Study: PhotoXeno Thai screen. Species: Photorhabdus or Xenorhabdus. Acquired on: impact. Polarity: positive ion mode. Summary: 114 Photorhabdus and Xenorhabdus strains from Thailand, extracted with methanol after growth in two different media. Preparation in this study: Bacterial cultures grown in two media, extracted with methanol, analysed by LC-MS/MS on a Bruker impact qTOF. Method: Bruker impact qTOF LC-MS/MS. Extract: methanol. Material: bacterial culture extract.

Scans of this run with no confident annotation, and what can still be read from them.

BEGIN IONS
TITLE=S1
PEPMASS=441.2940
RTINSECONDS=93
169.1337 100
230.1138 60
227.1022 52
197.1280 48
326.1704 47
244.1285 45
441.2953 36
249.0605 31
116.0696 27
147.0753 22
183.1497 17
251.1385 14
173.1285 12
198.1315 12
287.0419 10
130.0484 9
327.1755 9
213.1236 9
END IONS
Small ions: 116.0696 C5H10NO2+. Ranked ion formulas (unconfirmed): C23H41N2O6+, score 0.21.

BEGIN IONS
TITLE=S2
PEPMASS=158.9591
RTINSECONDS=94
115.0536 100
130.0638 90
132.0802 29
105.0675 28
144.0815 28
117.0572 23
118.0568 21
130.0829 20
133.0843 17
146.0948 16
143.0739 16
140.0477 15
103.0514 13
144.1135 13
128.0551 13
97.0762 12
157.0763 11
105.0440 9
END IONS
No annotation.

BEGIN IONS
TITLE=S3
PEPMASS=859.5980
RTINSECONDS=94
441.2968 100
249.0607 31 C9H13O8+
442.3009 22
385.0358 19
226.9514 15
175.0342 10 C8H8NaO3+
311.0084 7
362.9240 6
430.9105 5
443.3033 5
250.0633 5
158.9645 5
441.3463 4
655.2300 4
204.0596 3
264.1324 3
END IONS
Composition C52H84NaO8+; not identified further. A better scan would help confirm this. Estimated probability 0.93.

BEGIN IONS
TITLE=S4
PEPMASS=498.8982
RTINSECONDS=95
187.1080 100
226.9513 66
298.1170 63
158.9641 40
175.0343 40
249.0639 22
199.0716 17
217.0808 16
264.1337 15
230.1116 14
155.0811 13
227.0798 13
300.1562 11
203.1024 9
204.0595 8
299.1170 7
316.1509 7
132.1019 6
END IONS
Likely inorganic or metal-containing ion. A better scan would help confirm this. Estimated probability 0.78.

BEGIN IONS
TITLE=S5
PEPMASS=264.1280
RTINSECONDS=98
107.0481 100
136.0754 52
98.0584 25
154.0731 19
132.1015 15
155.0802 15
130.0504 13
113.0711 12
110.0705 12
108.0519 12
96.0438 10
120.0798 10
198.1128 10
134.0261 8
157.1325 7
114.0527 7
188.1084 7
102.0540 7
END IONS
Small ions: 102.0540 C4H8NO2+.

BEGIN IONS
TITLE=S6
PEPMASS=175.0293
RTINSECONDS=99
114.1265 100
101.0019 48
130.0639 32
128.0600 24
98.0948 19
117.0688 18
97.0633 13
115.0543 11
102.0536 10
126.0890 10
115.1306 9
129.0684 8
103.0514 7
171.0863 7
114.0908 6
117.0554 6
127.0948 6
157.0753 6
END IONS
Small ions: 102.0536 C4H8NO2+.

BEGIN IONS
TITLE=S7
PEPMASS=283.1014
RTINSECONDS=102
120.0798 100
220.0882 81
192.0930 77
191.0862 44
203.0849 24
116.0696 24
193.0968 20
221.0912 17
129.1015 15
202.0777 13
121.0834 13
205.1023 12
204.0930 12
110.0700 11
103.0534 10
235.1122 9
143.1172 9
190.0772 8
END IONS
Composition C14H16N2NaO3+; not identified further. This ion alone may not settle the call. Some main peaks are unassigned, so the spectrum may be mixed.

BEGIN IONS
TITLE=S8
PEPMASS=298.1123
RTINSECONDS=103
136.0610 100 C5H6N5+
110.0702 79 C5H8N3+
129.1018 46 C6H13N2O+
120.0797 19
105.0676 14 C8H9+
95.0585 14 C5H7N2+
179.7935 14
134.0685 13
220.1663 12
130.0651 10 C9H8N+
166.0598 10 C7H8N3O2+
220.0874 10
147.1128 9
244.1680 9
103.0527 9 C8H7+
113.9623 9
157.1346 8
158.1177 8 C8H16NO2+
END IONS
Composition C11H16N5O5+; not identified further. Likely class: Purine nucleosides. A better scan would help confirm this. Estimated probability 0.93.

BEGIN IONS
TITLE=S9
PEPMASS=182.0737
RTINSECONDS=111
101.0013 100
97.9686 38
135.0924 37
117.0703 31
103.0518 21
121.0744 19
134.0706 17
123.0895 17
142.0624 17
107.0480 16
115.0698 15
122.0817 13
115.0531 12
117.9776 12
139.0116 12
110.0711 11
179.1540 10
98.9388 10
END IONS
Losses from the precursor: CH4S to 134.0706.

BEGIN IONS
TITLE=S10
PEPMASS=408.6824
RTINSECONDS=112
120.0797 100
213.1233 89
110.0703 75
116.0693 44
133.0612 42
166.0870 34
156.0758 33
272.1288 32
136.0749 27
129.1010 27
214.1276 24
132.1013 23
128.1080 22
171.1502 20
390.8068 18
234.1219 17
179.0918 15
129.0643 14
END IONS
Small ions: 171.1502 C9H19N2O+, 128.1080 C7H14NO+, 116.0693 C5H10NO2+.

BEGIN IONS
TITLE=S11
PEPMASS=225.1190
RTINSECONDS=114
141.1019 100 C7H13N2O+
113.1061 73 C6H13N2+
113.0332 60 C4H5N2O2+
125.0693 29 C6H9N2O+
211.1052 21 C10H15N2O3+
134.0935 20
96.0799 17 C6H10N+
152.1059 12 C9H14NO+
181.1315 12 C10H17N2O+
181.0997 12
144.0435 11 C9H6NO+
97.9680 11
110.0700 11
138.0895 11 C8H12NO+
209.1301 11
169.0944 10 C8H13N2O2+
130.0484 10 C5H8NO3+
192.0914 9
END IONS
Ion formula probably C11H17N2O3+. A better scan would help confirm this. Estimated probability 0.65.

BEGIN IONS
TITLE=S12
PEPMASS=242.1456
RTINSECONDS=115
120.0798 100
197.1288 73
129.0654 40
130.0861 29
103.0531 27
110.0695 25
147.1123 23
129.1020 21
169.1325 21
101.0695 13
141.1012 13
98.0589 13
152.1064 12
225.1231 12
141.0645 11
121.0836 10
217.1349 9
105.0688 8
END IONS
Ranked ion formulas (unconfirmed): C11H20N3O3+, score 0.61. If right, neutral C11H19N3O3, [M+H]+. Assuming C11H20N3O3+: main product ions: 225.1231 C11H17N2O3+, 197.1288 C10H17N2O2+, 169.1325 C9H17N2O+, 152.1064 C9H14NO+, 147.1123 C6H15N2O2+, 141.1012 C7H13N2O+, 141.0645 C6H9N2O2+, 130.0861 C6H12NO2+, 129.1020 C6H13N2O+, 129.0654 C5H9N2O2+, 110.0695 C5H8N3+, 105.0688 C8H9+, 103.0531 C8H7+, 101.0695 C4H9N2O+, 98.0589 C5H8NO+.

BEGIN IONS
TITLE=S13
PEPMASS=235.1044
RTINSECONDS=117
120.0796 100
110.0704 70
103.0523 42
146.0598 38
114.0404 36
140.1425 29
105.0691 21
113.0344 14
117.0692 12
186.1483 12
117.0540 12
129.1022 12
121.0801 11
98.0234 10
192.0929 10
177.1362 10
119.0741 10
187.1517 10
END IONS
Ranked ion formulas (unconfirmed): C12H15N2O3+, score 0.22.

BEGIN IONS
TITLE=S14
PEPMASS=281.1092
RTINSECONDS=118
120.0798 100
192.0934 29
220.0880 28
191.0857 18
121.0832 13
103.0532 12 C8H7+
166.0858 10 C9H12NO2+
203.0843 7
202.0774 6
221.0923 6
193.0967 6
131.0481 5 C9H7O+
116.0696 5 C5H10NO2+
205.1002 4
204.0922 3
235.1096 3
110.0703 3
END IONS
Ion C13H17N2O5+, likely [M+H]+ of C13H16N2O5; structure open. A better scan would help confirm this. Estimated probability 0.81.

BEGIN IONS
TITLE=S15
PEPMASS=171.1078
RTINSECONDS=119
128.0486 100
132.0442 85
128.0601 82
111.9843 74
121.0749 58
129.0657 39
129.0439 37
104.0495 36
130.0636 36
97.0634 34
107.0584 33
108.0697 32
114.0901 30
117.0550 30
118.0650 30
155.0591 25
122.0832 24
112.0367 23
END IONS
Unknown.

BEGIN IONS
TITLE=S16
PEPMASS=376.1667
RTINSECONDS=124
102.0537 100 C4H8NO2+
217.0821 63
245.0769 24
132.1012 21 C6H14NO2+
130.0494 14 C5H8NO3+
182.0453 13 C8H8NO4+
199.0705 13 C8H11N2O4+
120.0792 10
154.0497 9 C7H8NO3+
243.1329 8 C11H19N2O4+
197.1285 7 C10H17N2O2+
116.0693 7 C5H10NO2+
103.0558 6
130.0853 6 C6H12NO2+
144.0631 6 C6H10NO3+
233.1273 6 C13H17N2O2+
172.0589 6 C7H10NO4+
298.1151 5
END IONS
Ion C15H26N3O8+, likely [M+H]+ of C15H25N3O8; structure open. Likely class: Polypeptides. Estimated probability 0.95.
Ranked candidates for C15H25N3O8 [M+H]+: Asp-Glu-Ile, CCC(C)C(NC(=O)C(CCC(=O)O)NC(=O)C(N)CC(=O)O)C(=O)O (0.07) | Asp-Glu-Leu, CC(C)CC(NC(=O)C(CCC(=O)O)NC(=O)C(N)CC(=O)O)C(=O)O (0.06) | other (0.87)

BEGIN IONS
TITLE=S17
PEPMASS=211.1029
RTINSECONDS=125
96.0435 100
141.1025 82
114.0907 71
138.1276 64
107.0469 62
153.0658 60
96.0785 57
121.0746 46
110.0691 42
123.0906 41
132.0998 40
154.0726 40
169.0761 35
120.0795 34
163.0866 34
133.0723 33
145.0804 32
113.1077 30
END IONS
Small ions: 138.1276 C9H16N+.

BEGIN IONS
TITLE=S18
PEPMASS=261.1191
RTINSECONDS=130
107.0481 100 C7H7O+
136.0749 55 C8H10NO+
154.0731 21
98.0591 16 C5H8NO+
155.0808 15 C7H11N2O2+
113.0698 13 C5H9N2O+
119.0482 11 C8H7O+
108.0516 7
137.0781 5
147.0436 4
96.0432 4
153.0648 3
233.1282 3
END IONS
Likely cyclo(tyrosyl-prolyl), O=C1NC(Cc2ccc(O)cc2)C(=O)N2CCCC12 or a close isomer (C14H16N2O3, [M+H]+). Likely class: Carboxylic acids and derivatives. Estimated probability 0.87.
Ranked candidates for C14H16N2O3 [M+H]+: cyclo(tyrosyl-prolyl), O=C1NC(Cc2ccc(O)cc2)C(=O)N2CCCC12 (0.87) | O=C1NC2CCCN(C2=O)C1Cc1ccc(O)cc1 (0.04) | other (0.09)

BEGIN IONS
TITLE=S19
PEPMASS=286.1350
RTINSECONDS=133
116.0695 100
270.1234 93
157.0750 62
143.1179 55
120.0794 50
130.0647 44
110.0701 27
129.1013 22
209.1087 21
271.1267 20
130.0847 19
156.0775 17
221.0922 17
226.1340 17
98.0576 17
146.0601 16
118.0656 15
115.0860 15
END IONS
Small ions: 116.0695 C5H10NO2+, 115.0860 C5H11N2O+.

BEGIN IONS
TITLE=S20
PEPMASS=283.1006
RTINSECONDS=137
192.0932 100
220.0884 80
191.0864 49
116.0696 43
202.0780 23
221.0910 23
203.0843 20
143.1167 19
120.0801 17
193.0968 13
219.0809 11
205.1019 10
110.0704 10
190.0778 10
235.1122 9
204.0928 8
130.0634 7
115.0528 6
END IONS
Composition C14H16N2NaO3+; not identified further. This ion alone may not settle the call. Some main peaks are unassigned, so the spectrum may be mixed.

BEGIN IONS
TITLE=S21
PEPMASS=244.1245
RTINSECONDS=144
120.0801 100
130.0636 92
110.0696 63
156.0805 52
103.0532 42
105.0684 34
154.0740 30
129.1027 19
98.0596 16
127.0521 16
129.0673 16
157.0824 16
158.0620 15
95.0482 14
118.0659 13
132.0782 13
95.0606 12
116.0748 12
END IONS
Small ions: 95.0606 C5H7N2+.

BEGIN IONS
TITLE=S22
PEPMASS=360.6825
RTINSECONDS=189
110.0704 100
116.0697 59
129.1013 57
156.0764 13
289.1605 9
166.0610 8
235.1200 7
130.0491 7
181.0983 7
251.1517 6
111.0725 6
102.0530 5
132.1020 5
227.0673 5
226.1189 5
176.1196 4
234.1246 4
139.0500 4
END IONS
Small ions: 116.0697 C5H10NO2+, 102.0530 C4H8NO2+.

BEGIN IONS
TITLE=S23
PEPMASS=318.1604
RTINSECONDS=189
300.1712 100
102.0539 95 C4H8NO2+
142.0860 94 C7H12NO2+
120.0804 76
130.0502 71 C5H8NO3+
125.0700 60 C6H9N2O+
148.0595 59 C5H10NO4+
227.1175 59
130.0639 59 C9H8N+
244.1650 58 C11H22N3O3+
153.1018 48 C8H13N2O+
129.1019 44 C6H13N2O+
147.1123 42 C6H15N2O2+
130.0857 35 C6H12NO2+
255.1122 28
181.0971 27 C9H13N2O2+
199.1156 26
188.0708 25 C11H10NO2+
END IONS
Ion formula probably C13H24N3O6+. Estimated probability 0.52.

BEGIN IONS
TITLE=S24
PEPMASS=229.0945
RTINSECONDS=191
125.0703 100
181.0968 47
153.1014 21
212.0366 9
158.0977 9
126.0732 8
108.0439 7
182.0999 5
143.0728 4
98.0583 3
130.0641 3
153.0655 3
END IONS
Ranked ion formulas (unconfirmed): C13H13N2O2+, score 0.30.

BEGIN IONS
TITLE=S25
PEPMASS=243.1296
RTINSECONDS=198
197.1288 100 C10H17N2O2+
120.0796 92
129.0651 62 C5H9N2O2+
103.0541 27 C8H7+
130.0483 22 C5H8NO3+
105.0685 22 C8H9+
110.0691 20
98.0948 20 C6H12N+
141.1024 18 C7H13N2O+
154.0721 18
130.0643 16 C9H8N+
169.1347 14
102.0534 13 C4H8NO2+
95.0595 12 C5H7N2+
152.1048 11 C9H14NO+
198.1325 10
113.1059 10 C6H13N2+
129.1001 10 C6H13N2O+
END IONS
Ion C11H19N2O4+, likely [M+H]+ of C11H18N2O4; structure open. A better scan would help confirm this. Estimated probability 0.85.
